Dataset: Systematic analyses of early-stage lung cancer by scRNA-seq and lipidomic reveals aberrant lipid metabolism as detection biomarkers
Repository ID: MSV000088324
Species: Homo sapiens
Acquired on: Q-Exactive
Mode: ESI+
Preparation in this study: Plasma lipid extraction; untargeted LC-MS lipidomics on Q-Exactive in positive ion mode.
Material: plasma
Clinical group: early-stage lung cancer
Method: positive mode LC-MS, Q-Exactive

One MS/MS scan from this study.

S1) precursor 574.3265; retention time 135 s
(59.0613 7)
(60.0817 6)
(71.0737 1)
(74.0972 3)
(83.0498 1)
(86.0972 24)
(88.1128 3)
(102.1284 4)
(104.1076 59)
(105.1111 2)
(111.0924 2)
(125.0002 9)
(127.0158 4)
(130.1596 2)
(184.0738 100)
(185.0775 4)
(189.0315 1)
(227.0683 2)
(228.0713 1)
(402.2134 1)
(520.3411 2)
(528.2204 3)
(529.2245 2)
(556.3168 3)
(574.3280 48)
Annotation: Best ion formula, uncertain: C26H54ClNO8P+. A better scan would help confirm this. Confidence 0.85.
Chance of each structure for C26H54ClNO8P [M]+: CCCCCCCCC(O)C(Cl)CCCCCCCC(=O)OC(CO)CO[P+]([O-])(O)OCC[N+](C)(C)C 0.10 | not listed 0.90
